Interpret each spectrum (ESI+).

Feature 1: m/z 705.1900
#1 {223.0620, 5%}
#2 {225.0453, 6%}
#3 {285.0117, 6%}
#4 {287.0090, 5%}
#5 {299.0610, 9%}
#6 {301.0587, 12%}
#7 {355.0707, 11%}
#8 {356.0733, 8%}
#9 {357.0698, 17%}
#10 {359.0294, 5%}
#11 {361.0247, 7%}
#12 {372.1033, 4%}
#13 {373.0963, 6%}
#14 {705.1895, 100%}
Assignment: Reads as siloxane background ion. (p = 0.95). Eluted at 673 s.

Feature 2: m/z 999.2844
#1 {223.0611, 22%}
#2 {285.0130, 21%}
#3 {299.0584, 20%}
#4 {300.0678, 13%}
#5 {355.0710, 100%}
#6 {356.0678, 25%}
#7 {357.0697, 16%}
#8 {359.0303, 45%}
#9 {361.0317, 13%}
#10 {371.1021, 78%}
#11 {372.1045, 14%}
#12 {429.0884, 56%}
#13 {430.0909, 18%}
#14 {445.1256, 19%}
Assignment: Reads as siloxane background ion. (p = 0.95). Eluted at 714 s.

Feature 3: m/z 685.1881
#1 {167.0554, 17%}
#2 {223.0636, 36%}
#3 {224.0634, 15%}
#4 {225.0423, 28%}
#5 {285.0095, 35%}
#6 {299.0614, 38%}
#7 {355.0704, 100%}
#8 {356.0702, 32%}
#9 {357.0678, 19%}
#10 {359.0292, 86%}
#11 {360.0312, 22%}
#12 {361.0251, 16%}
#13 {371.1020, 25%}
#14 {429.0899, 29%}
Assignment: Reads as siloxane background ion. (p = 0.95). Eluted at 600 s.

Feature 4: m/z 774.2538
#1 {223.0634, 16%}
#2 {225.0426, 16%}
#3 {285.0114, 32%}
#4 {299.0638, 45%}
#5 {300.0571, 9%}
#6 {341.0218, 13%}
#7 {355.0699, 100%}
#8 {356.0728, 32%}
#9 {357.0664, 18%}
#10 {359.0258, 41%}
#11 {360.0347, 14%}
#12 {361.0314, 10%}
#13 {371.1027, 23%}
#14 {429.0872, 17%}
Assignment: Reads as siloxane background ion. (p = 0.95). Eluted at 706 s.

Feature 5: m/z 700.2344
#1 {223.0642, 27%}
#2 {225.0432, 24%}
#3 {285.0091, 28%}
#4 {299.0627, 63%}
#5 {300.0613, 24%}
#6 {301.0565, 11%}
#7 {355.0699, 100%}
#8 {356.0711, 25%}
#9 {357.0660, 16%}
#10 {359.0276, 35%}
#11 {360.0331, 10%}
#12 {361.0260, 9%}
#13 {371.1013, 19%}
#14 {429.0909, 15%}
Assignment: Reads as siloxane background ion. (p = 0.95). Eluted at 673 s.

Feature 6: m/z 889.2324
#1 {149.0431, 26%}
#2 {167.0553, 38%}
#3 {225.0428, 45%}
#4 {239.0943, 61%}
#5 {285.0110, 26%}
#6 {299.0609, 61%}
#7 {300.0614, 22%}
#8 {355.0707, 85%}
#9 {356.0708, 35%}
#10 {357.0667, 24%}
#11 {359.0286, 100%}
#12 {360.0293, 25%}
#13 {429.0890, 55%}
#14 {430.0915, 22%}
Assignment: Reads as siloxane background ion. (p = 0.95). Eluted at 681 s.

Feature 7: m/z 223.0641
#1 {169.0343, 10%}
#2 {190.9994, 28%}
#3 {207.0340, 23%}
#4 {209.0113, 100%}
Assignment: Ion formula probably C9H19S3+. Much of the strong signal is not assigned to this ion. Eluted at 448 s.

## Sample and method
MS platform: maXis
Run type: blank
Method: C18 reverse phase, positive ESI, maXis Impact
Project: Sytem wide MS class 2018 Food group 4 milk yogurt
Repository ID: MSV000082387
